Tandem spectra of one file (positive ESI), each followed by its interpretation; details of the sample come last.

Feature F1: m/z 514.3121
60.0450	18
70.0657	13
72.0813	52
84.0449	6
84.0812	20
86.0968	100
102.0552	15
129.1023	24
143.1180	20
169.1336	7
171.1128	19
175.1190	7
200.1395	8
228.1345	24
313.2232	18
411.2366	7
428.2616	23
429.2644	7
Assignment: Fragments with one fitting formula: 143.1180 C7H15N2O+, 129.1023 C6H13N2O+, 102.0552 C4H8NO2+, 86.0968 C5H12N+, 84.0812 C5H10N+, 84.0449 C4H6NO+, 72.0813 C4H10N+, 70.0657 C4H8N+, 60.0450 C2H6NO+. No formula scored well. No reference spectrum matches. RT 10.9 min.

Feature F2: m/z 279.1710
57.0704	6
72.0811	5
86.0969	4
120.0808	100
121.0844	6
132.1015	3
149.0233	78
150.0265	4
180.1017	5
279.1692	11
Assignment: Tentatively H-Ile-Phe, CCC(C)C(N)C(=O)NC(Cc1ccccc1)C(=O)O or a related isomer (C15H22N2O3, [M+H]+). Class: Carboxylic acids and derivatives. RT 10.5 min.
Fragment ions: 57.0704: C4H9+ | 72.0811: C4H10N+ | 86.0969: C5H12N+ | 120.0808: C8H10N+ | 149.0233: C8H5O3+ | 180.1017: C10H14NO2+ | 279.1692: C15H23N2O3+ (precursor)
Ranked candidates for C15H22N2O3 [M+H]+: 0.12 H-Leu-Phe-OH, CC(C)CC(N)C(=O)NC(Cc1ccccc1)C(=O)O | 0.06 H-Phe-Leu-OH, CC(C)CC(NC(=O)C(N)Cc1ccccc1)C(=O)O | 0.05 H-Ile-Phe, CCC(C)C(N)C(=O)NC(Cc1ccccc1)C(=O)O | 0.03 Phenylalanylisoleucine, CCC(C)C(NC(=O)C(N)Cc1ccccc1)C(=O)O | 0.74 something else

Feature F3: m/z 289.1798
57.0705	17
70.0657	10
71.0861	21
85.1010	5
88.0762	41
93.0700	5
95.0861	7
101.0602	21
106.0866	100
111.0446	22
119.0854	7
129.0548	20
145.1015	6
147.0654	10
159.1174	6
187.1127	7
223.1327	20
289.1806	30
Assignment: Fragments with one fitting formula: 159.1174 C12H15+, 145.1015 C11H13+, 129.0548 C6H9O3+, 119.0854 C9H11+, 111.0446 C6H7O2+, 101.0602 C5H9O2+, 95.0861 C7H11+, 93.0700 C7H9+, 88.0762 C4H10NO+, 85.1010 C6H13+, 71.0861 C5H11+, 70.0657 C4H8N+, 57.0705 C4H9+. No formula scored well. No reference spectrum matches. RT 18.0 min.

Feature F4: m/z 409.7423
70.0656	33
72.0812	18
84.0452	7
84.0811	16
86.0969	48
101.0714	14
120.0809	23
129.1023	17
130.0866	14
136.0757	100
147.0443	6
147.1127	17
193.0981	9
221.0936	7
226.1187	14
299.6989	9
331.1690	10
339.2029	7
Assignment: Fragments with one fitting formula: 147.1127 C6H15N2O2+, 136.0757 C8H10NO+, 130.0866 C6H12NO2+, 129.1023 C6H13N2O+, 120.0809 C8H10N+, 101.0714 C4H9N2O+, 86.0969 C5H12N+, 84.0811 C5H10N+, 84.0452 C4H6NO+, 72.0812 C4H10N+, 70.0656 C4H8N+. No formula scored well. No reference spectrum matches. RT 9.9 min.

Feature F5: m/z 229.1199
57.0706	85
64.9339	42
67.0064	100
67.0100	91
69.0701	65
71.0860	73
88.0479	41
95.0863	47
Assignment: Ion formula C13H18NaO2+; adduct and structure open. Another ion of the same compound would help confirm this. RT 17.9 min.

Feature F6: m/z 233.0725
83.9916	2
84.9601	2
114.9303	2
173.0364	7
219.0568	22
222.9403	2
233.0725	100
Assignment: Ranked ion formulas (unconfirmed): C13H14O2P+, score 0.36. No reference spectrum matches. RT 15.8 min.

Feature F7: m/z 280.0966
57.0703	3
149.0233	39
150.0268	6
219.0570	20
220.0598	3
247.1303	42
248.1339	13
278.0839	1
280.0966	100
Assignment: Ion formula C18H16OP+; adduct and structure open. The selected precursor is its M+1 isotope peak. RT 17.4 min.

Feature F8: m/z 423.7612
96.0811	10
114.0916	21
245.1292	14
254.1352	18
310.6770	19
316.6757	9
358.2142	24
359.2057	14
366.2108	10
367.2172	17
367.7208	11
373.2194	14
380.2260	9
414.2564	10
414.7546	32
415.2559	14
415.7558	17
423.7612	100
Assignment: Fragments with one fitting formula: 114.0916 C6H12NO+, 96.0811 C6H10N+. No formula scored well. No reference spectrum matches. RT 14.7 min.

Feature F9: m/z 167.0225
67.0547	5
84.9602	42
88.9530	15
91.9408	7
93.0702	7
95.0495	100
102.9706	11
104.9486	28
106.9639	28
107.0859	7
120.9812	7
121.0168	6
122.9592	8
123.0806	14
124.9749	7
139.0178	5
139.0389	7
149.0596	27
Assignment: No formula scored well. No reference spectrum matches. RT 18.6 min.

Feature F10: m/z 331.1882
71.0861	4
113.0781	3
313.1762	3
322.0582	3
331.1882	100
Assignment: Ion formula C18H28NaO4+; adduct and structure open. Another ion of the same compound would help confirm this. RT 18.8 min.

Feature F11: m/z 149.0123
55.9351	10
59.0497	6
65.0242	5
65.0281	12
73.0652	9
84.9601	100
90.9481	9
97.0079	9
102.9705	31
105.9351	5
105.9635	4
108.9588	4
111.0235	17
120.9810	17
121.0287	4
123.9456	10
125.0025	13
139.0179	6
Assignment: Probably not a sample metabolite as such: calcium adduct ion, CaC3H9O4+. RT 11.7 min.

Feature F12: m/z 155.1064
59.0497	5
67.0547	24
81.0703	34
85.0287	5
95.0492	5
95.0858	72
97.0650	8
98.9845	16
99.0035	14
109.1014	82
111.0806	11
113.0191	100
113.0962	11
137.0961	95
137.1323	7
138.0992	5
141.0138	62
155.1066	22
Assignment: Likely formula C9H14O2 ([M+H]+, ion C9H15O2+). RT 14.2 min.
Fragment ions: 59.0497: C3H7O+ | 67.0547: C5H7+ | 81.0703: C6H9+ | 85.0287: C4H5O2+ | 95.0492: C6H7O+ | 95.0858: C7H11+ | 97.0650: C6H9O+ | 109.1014: C8H13+ | 111.0806: C7H11O+ | 113.0962: C7H13O+ | 137.0961: C9H13O+ | 155.1066: C9H15O2+ (precursor)

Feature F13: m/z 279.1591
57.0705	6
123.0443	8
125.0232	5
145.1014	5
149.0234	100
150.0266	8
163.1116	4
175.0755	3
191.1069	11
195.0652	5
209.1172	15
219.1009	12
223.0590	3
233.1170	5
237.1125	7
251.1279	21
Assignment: Likely Dibutyl phthalate, CCCCOC(=O)c1ccccc1C(=O)OCCCC or a close isomer (C16H22O4, [M+H]+). Class: Benzene and substituted derivatives. RT 14.0 min.
Fragment ions: 57.0705: C4H9+ | 123.0443: C7H7O2+ | 125.0232: C6H5O3+ | 145.1014: C11H13+ | 149.0234: C8H5O3+ | 191.1069: C12H15O2+ | 195.0652: C10H11O4+ | 209.1172: C12H17O3+ | 233.1170: C14H17O3+ | 237.1125: C13H17O4+ | 251.1279: C14H19O4+
Ranked candidates for C16H22O4 [M+H]+: 0.81 Dibutyl phthalate, CCCCOC(=O)c1ccccc1C(=O)OCCCC | 0.05 Diisobutyl phthalate, CC(C)COC(=O)c1ccccc1C(=O)OCC(C)C | 0.05 Dibutyl terephthalate, CCCCOC(=O)c1ccc(C(=O)OCCCC)cc1 | 0.09 something else

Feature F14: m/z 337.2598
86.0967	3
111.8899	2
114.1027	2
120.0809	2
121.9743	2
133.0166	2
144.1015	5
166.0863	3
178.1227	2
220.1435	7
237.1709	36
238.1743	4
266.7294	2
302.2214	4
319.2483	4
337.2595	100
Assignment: Ion formula probably C18H33N4O2+. RT 14.3 min.
Fragment ions: 86.0967: C5H12N+ | 114.1027: C5H12N3+ | 120.0809: C8H10N+ | 144.1015: C7H14NO2+ | 166.0863: C9H12NO2+ | 178.1227: C11H16NO+ | 237.1709: C12H21N4O+ | 337.2595: C18H33N4O2+ (precursor)

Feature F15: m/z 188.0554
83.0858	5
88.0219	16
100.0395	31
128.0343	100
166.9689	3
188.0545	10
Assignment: Likely formula C7H9NO5 ([M+H]+, ion C7H10NO5+). RT 11.0 min.
Fragment ions: 100.0395: C4H6NO2+ | 128.0343: C5H6NO3+ | 188.0545: C7H10NO5+ (precursor)

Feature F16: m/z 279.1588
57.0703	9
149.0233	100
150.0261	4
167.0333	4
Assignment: Likely formula C16H22O4 ([M+H]+, ion C16H23O4+). Class: Benzene and substituted derivatives. RT 15.2 min.
Fragment ions: 57.0703: C4H9+ | 149.0233: C8H5O3+ | 167.0333: C8H7O4+
Ranked candidates for C16H22O4 [M+H]+: 0.30 Dibutyl phthalate, CCCCOC(=O)c1ccccc1C(=O)OCCCC | 0.11 Diisobutyl phthalate, CC(C)COC(=O)c1ccccc1C(=O)OCC(C)C | 0.59 something else

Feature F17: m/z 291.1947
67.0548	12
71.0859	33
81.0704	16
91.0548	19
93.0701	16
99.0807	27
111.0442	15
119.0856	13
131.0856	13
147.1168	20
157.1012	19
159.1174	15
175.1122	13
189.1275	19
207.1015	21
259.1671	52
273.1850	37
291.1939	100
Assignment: Losses from the precursor: H2O to 273.1850. Fragments with one fitting formula: 159.1174 C12H15+, 157.1012 C12H13+, 147.1168 C11H15+, 131.0856 C10H11+, 119.0856 C9H11+, 111.0442 C6H7O2+, 99.0807 C6H11O+, 93.0701 C7H9+, 91.0548 C7H7+, 81.0704 C6H9+, 71.0859 C5H11+, 67.0548 C5H7+. No formula scored well. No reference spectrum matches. RT 18.8 min.

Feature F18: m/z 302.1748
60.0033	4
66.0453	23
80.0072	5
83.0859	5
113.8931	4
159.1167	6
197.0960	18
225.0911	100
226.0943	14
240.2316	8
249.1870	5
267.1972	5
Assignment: Ranked ion formulas (unconfirmed): C18H24NO3+, score 0.73. If right, neutral C18H23NO3, [M+H]+. Under C18H24NO3+: main product ions: 225.0911 C15H13O2+, 197.0960 C14H13O+, 159.1167 C12H15+, 83.0859 C6H11+. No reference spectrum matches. RT 18.4 min.

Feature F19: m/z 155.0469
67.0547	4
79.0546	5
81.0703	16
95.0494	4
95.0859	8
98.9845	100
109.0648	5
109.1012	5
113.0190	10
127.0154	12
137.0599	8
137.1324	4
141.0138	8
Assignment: [M+H]+ of C4H11O4P, probably Diethyl hydrogen phosphate, CCOP(=O)(O)OCC. Class: Organic phosphoric acids and derivatives. RT 9.2 min.
Fragment ions: 98.9845: H4O4P+ | 127.0154: C2H8O4P+
Ranked candidates for C4H11O4P [M+H]+: 0.81 Diethyl hydrogen phosphate, CCOP(=O)(O)OCC | 0.19 something else

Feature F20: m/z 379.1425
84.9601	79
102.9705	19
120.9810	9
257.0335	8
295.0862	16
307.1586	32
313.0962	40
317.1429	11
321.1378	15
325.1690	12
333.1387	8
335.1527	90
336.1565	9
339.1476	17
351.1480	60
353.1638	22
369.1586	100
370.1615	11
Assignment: Losses from the precursor: CO to 351.1480, CO2 to 335.1527. No formula scored well. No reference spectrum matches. RT 18.7 min.

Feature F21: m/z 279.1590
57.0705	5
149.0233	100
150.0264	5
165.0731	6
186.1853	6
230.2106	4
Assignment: Ranked ion formulas (unconfirmed): C16H23O4+, score 0.63. If right, neutral C16H22O4, [M+H]+. Under C16H23O4+: fragments: 149.0233 C8H5O3+, 57.0705 C4H9+. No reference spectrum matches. RT 13.1 min.

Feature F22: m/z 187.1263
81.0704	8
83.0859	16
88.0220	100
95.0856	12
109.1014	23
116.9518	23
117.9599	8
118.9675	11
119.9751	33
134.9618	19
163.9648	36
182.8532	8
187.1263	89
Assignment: Ion formula probably C9H19N2S+. RT 16.4 min.
Fragment ions: 81.0704: C6H9+ | 83.0859: C6H11+ | 88.0220: C3H6NS+ | 95.0856: C7H11+ | 109.1014: C8H13+ | 187.1263: C9H19N2S+ (precursor)
Ranked candidates for C9H18N2S [M+H]+: 0.33 3-cyclohexyl-1,1-dimethylthiourea, CN(C)C(=S)NC1CCCCC1 | 0.67 something else

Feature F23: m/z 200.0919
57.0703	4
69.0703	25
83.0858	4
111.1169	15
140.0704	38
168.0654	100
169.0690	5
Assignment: Likely formula C9H13NO4 ([M+H]+, ion C9H14NO4+). RT 10.0 min.
Fragment ions: 57.0703: C4H9+ | 69.0703: C5H9+ | 83.0858: C6H11+ | 140.0704: C7H10NO2+ | 168.0654: C8H10NO3+

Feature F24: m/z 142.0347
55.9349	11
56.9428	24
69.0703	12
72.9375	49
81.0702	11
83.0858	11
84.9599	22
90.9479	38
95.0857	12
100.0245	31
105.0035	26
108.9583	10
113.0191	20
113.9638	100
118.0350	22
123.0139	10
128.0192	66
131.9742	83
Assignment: Losses from the precursor: C2H2O to 100.0245. No formula scored well. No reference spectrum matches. RT 13.4 min.

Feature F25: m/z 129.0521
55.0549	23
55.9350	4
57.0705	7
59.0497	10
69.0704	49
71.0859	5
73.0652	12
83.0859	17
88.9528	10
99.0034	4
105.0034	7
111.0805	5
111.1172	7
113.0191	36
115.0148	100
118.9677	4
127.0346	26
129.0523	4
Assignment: Ion formula probably C4H10NaO3+. The call may need more than this one scan. Much of the strong signal is not assigned to this ion. RT 18.6 min.

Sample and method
Organism: Pavona decussata
Acquired on: ThermoTM Q-ExactiveTM mass spectrometer
Preparation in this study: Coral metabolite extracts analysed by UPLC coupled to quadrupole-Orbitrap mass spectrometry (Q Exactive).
Run details: material: coral
Dataset: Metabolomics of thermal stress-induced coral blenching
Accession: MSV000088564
